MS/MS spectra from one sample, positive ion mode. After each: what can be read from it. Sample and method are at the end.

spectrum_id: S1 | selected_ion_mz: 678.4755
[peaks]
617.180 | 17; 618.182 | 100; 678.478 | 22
Tentative composition C35H68NO11+. Much of the strong signal is not assigned to this ion. Retention 1.4 min.

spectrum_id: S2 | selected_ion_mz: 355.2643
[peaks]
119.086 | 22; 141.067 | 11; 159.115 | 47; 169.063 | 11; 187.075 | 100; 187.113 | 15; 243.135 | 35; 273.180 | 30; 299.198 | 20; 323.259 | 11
Tentative composition C24H35O2+. This spectrum alone may not be enough to confirm it. Retention 1.5 min.

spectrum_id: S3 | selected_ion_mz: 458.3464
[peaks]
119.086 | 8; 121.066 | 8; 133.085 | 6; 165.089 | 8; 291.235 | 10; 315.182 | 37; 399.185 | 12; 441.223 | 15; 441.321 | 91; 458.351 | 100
Mass differences fit NH3 to 441.321. Fragments with one fitting formula: 121.066 C8H9O+, 119.086 C9H11+. Retention 1.5 min.

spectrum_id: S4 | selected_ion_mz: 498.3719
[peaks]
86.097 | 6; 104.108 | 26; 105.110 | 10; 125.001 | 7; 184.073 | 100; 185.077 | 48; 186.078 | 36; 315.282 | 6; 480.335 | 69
Fragments with one fitting formula: 104.108 C5H14NO+, 86.097 C5H12N+. Commonly read as 104.108 (choline), though other structures fit. Retention 1.7 min.

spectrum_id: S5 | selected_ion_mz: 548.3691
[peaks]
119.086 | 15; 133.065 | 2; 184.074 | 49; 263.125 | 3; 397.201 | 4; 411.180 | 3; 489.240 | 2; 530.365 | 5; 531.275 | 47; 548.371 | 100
A weak lead: LPC 20:2, C28H54NO7P, [M+H]+. Confidence 0.53. Retention 1.9 min.
Peaks: 119.086 C9H11+; 133.065 C9H9O+; 184.074 C5H15NO4P+; 530.365 C28H53NO6P+ loss of H2O; 548.371 C28H55NO7P+ precursor

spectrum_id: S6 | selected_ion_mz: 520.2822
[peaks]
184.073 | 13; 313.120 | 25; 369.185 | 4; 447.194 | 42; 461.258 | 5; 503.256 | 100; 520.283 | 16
Ranked ion formulas (unconfirmed): C27H42N3O5S+ (score 0.31, explains 89%). Mass differences fit NH3 to 503.256. Retention 2.0 min.

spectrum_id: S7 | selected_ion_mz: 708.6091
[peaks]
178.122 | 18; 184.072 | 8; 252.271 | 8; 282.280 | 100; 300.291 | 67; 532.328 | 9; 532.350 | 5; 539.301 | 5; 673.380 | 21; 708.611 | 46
Ranked ion formulas (unconfirmed): C43H82NO6+ (score 0.15, explains 47%). Retention 2.0 min.

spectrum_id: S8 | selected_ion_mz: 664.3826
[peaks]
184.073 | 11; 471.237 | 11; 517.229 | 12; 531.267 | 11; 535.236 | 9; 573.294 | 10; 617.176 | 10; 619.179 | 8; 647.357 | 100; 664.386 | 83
Mass differences fit NH3 to 647.357. Retention 2.1 min.

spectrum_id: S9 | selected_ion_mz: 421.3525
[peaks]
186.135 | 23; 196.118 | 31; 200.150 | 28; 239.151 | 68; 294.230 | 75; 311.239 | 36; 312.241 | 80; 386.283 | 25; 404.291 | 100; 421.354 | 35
Ion formula C23H49O6+; adduct and structure open. Another ion of the same compound would help confirm this. Retention 2.1 min.

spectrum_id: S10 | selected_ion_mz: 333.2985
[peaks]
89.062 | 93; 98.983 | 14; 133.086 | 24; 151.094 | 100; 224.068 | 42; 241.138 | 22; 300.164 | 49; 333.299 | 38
Tentative composition C19H41O4+. Another ion of the same compound would help confirm this. Retention 2.2 min.

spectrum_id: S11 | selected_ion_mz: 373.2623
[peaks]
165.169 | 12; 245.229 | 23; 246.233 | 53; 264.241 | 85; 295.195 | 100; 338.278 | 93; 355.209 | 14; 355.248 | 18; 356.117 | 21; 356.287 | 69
No annotation. Retention 2.3 min.

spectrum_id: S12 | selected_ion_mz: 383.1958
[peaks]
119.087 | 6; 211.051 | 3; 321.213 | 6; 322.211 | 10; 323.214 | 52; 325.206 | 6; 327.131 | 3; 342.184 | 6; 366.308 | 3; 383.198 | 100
Tentative composition C22H27N2O4+. Confidence 0.54. Retention 2.3 min.
Peaks: 119.087 C9H11+; 211.051 C12H7N2O2+; 325.206 C21H27NO2+•; 342.184 C21H26O4+•; 383.198 C22H27N2O4+ precursor

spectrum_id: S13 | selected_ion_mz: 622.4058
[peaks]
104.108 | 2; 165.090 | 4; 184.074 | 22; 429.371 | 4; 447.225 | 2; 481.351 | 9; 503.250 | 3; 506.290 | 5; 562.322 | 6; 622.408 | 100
Probably PC 23:1;O, C31H60NO9P, as [M+H]+. Confidence 0.73. Retention 2.6 min.
Peaks: 104.108 C5H14NO+; 184.074 C5H15NO4P+; 429.371 C29H49O2+; 481.351 C28H49O6+; 506.290 C24H45NO8P+; 622.408 C31H61NO9P+ precursor

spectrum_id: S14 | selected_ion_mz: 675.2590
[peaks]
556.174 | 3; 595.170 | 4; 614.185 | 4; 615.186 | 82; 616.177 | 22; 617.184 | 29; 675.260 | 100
Tentative composition C33H50KO8P2+. Another ion of the same compound would help confirm this. Retention 2.7 min.

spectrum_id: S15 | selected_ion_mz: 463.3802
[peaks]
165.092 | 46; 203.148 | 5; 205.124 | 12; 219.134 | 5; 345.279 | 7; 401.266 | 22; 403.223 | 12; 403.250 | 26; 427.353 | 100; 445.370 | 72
Mass differences fit H2O to 445.370. Fragments with one fitting formula: 165.092 C10H13O2+. Retention 2.8 min.

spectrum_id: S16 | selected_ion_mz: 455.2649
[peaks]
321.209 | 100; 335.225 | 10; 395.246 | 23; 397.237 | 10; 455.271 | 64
Ranked ion formulas (unconfirmed): C25H35N4O4+ (score 0.14, explains 92%). Mass differences fit C2H4O2 to 395.246. Retention 2.8 min.

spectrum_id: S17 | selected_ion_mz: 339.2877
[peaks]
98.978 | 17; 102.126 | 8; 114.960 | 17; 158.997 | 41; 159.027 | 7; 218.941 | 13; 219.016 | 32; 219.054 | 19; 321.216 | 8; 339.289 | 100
Tentative composition C21H39O3+. Another ion of the same compound would help confirm this. Retention 3.0 min.

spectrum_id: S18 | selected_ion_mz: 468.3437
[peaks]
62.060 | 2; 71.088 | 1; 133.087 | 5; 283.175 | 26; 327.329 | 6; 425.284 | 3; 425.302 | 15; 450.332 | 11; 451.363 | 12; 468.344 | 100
Mass differences fit H2O to 450.332. Fragments with one fitting formula: 133.087 C6H13O3+, 62.060 C2H8NO+. Commonly read as 133.087 (polyethylene glycol unit), though other structures fit. Retention 3.0 min.

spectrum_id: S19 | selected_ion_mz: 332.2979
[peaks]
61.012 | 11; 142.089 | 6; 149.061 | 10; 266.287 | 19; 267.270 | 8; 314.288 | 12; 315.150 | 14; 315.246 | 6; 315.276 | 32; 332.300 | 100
Mass differences fit H2O to 314.288. Retention 3.0 min.

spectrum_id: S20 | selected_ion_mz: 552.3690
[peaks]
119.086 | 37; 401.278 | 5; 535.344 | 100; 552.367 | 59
Ranked ion formulas (unconfirmed): C27H55NO8P+ (score 0.12, explains 93%). Mass differences fit NH3 to 535.344. Fragments with one fitting formula: 119.086 C9H11+. Retention 3.0 min.

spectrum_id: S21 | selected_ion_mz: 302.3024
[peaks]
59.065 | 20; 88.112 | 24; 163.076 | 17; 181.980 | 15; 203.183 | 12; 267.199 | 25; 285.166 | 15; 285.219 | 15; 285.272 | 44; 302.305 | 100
Fragments with one fitting formula: 88.112 C5H14N+. Retention 3.1 min.

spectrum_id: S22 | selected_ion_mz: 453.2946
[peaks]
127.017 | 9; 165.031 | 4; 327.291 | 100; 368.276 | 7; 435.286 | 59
Ion C22H46O7P+, likely [M+H]+ of C22H45O7P; structure open. Confidence 0.84. Retention 3.2 min.
Chance of each structure for C22H45O7P [M+H]+: CCCCCCCCCCCCCCCCC(=O)OCC(O)COP(=O)(OC)OC (in silico) (0.15); not listed (0.85)
Peaks: 165.031 C5H10O4P+; 327.291 C20H39O3+; 435.286 C22H44O6P+ loss of H2O

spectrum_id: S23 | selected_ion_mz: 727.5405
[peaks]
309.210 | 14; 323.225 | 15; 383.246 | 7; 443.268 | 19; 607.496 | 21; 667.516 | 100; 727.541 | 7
Ranked ion formulas (unconfirmed): C40H76N2O7P+ (score 0.09, explains 100%). Retention 3.2 min.

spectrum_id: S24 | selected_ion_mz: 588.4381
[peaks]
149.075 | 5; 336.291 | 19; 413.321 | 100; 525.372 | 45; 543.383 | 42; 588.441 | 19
Ranked ion formulas (unconfirmed): C34H58N3O5+ (score 0.13, explains 84%). Mass differences fit C2H7N to 543.383. Retention 3.3 min.

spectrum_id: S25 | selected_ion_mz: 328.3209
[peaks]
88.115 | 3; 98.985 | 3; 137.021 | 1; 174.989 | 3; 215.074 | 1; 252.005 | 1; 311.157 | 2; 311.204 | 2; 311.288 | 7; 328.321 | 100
Ion formula C20H42NO2+; adduct and structure open. Retention 3.3 min.

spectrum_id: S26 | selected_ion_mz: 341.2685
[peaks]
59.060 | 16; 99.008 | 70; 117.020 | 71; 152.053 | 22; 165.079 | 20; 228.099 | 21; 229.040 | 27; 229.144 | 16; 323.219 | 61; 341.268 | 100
Ion C20H37O4+, likely [M+H]+ of C20H36O4; structure open. Retention 3.4 min.

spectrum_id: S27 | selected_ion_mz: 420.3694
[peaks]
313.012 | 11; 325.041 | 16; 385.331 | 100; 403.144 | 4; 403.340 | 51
Tentative composition C23H50NO5+. Another ion of the same compound would help confirm this. Confidence 0.83. Retention 3.5 min.
Peaks: 385.331 C23H45O4+ loss of H2O + NH3; 403.340 C23H47O5+ loss of NH3

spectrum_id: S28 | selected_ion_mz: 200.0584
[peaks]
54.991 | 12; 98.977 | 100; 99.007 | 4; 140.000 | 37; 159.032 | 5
Likely calcium adduct ion: CaC7H14NO3+. Confidence 0.58. Retention 3.5 min.

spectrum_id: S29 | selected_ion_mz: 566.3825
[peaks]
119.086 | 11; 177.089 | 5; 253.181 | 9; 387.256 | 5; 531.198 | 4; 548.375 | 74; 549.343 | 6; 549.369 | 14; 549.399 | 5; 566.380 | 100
Ranked ion formulas (unconfirmed): C33H53NNaO5+ (score 0.09, explains 72%). Mass differences fit H2O to 548.375. Fragments with one fitting formula: 119.086 C9H11+. Retention 3.5 min.

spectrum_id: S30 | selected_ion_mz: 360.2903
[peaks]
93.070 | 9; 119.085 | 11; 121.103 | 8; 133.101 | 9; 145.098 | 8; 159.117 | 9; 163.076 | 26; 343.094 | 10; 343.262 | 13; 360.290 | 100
Ion formula C23H38NO2+; adduct and structure open. A better scan would help confirm this. Retention 3.7 min.

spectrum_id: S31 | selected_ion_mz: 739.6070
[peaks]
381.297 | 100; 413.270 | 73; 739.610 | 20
Probably MG 18:0, C21H42O4, as [2M+Na]+. Another ion of the same compound would help confirm this. Confidence 0.85. Retention 3.7 min.
Peaks: 381.297 C21H42NaO4+; 739.610 C42H84NaO8+ precursor

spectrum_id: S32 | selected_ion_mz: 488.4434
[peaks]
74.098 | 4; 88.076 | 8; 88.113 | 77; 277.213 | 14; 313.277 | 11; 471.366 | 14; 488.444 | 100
Ranked ion formulas (unconfirmed): C32H58NO2+ (score 0.12, explains 61%). Fragments with one fitting formula: 88.113 C5H14N+, 88.076 C4H10NO+. Retention 3.7 min.

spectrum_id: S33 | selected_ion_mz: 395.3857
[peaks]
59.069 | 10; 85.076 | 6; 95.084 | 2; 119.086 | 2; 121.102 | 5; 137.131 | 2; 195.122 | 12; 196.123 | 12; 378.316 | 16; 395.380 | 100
Fragments with one fitting formula: 121.102 C9H13+, 119.086 C9H11+, 85.076 C4H9N2+. Retention 3.8 min.

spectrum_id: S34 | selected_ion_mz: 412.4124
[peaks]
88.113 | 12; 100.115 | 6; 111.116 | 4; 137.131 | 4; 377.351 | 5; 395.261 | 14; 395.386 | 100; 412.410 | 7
Tentative composition C26H54NO2+. A better scan would help confirm this. Retention 3.8 min.

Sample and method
Study design: Mice fed a 5% ethanol diet for 10 days were injected with adenovirus expressing shRNA against Bmal1 or a control shRNA (Lacz) to test how Bmal1 knockdown affects liver metabolism. Liver tissue from each group was pooled. Pooled plasma, lipid standards and pooled experiment samples served as QC and standards.
Run type: pooled QC
Method: positive mode
Project: Metabolomics Workbench ST000674 - GNPS - Bmal1-ethanol based diet and liver injury
Tags: Metabolomics Workbench, ST000674, MS analysis
